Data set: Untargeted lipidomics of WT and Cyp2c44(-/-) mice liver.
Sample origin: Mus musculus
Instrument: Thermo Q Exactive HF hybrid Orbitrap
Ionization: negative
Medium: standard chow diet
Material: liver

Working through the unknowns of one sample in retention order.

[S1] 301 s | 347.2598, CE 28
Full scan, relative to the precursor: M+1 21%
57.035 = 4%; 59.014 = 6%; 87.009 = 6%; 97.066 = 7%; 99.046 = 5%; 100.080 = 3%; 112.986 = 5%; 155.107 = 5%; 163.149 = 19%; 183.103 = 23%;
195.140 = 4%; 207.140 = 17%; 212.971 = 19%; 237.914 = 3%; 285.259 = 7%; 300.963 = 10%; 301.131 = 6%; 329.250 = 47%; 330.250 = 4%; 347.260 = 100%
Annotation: Likely the lipid FA 22:4;O (C22H36O3, [M-H]-).
Fragment ions: 57.035 = C3H5O-; 59.014 = C2H3O2-; 87.009 = C3H3O3-; 97.066 = C6H9O-; 99.046 = C5H7O2-; 155.107 = C9H15O2-; 163.149 = C12H19-; 183.103 = C10H15O3-; 195.140 = C12H19O2-; 207.140 = C13H19O2-; 285.259 = C21H33- (CH2O3 lost); 329.250 = C22H33O2- (H2O lost); 347.260 = C22H35O3- precursor

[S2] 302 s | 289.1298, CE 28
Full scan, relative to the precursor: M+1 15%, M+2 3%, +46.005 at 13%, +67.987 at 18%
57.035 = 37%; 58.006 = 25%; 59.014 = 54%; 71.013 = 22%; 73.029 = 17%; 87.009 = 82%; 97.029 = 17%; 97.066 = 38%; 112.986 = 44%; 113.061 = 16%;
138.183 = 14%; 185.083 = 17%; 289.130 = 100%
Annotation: Best ion formula, uncertain: C13H21O7-.
Fragment ions: 57.035 = C3H5O-; 59.014 = C2H3O2-; 71.013 = C3H3O2-; 73.029 = C3H5O2-; 87.009 = C3H3O3-; 97.029 = C5H5O2-; 97.066 = C6H9O-; 113.061 = C6H9O2-; 185.083 = C9H13O4-; 289.130 = C13H21O7- precursor

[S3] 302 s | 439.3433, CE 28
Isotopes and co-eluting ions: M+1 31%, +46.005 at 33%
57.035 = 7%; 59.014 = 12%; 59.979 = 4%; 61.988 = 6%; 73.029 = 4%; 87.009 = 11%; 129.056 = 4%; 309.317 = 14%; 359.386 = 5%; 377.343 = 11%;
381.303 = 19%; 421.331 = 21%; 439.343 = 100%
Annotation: Composition C26H47O5-; not identified further.
Fragment ions: 57.035 = C3H5O-; 59.014 = C2H3O2-; 73.029 = C3H5O2-; 87.009 = C3H3O3-; 129.056 = C6H9O3-; 309.317 = C21H41O-; 377.343 = C25H45O2- (CH2O3 lost); 381.303 = C23H41O4- (C3H6O lost); 439.343 = C26H47O5- precursor

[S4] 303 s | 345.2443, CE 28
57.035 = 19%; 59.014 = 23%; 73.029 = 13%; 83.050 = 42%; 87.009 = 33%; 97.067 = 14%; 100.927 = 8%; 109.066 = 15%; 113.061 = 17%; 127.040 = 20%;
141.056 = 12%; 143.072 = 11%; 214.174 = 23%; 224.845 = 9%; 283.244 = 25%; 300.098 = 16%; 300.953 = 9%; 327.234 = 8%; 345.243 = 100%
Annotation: A weak lead: FA 22:5;O, C22H34O3, [M-H]-. The spectrum may be mixed.
Fragment ions: 57.035 = C3H5O-; 59.014 = C2H3O2-; 73.029 = C3H5O2-; 83.050 = C5H7O-; 87.009 = C3H3O3-; 97.067 = C6H9O-; 109.066 = C7H9O-; 113.061 = C6H9O2-; 127.040 = C6H7O3-; 141.056 = C7H9O3-; 143.072 = C7H11O3-; 283.244 = C21H31- (CH2O3 lost); 327.234 = C22H31O2- (H2O lost); 345.243 = C22H33O3- precursor

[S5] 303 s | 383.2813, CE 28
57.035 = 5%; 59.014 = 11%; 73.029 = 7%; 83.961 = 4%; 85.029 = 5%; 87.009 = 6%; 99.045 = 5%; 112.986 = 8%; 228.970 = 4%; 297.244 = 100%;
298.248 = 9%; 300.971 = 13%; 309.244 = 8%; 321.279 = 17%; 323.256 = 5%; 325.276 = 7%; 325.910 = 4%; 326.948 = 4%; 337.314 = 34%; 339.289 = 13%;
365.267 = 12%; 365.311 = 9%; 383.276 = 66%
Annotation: By mass alone: 87.009 C3H3O3-, 85.029 C4H5O2-, 59.014 C2H3O2-, 57.035 C3H5O-. No confident formula. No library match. The spectrum may be mixed.

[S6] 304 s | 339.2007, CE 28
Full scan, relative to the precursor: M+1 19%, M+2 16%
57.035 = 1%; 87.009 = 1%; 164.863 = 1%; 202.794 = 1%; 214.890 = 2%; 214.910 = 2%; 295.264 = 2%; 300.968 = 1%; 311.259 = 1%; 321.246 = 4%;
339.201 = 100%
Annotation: By mass alone: 87.009 C3H3O3-, 57.035 C3H5O-. No confident formula. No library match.

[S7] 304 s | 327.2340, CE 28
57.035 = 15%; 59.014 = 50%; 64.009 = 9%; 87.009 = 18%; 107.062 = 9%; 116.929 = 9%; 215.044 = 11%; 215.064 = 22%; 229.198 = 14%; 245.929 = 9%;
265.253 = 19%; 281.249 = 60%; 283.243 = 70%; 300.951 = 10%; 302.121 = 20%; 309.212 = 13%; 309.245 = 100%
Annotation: Best ion formula, uncertain: C22H31O2-. The spectrum may be mixed.

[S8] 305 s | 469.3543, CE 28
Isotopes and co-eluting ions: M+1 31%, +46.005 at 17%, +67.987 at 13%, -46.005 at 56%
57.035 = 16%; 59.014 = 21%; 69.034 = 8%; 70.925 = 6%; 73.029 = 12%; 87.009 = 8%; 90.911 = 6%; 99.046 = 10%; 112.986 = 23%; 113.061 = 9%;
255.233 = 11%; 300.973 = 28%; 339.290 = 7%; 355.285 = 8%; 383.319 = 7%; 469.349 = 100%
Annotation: By mass alone: 113.061 C6H9O2-, 99.046 C5H7O2-, 87.009 C3H3O3-, 73.029 C3H5O2-, 59.014 C2H3O2-, 57.035 C3H5O-. No confident formula. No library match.
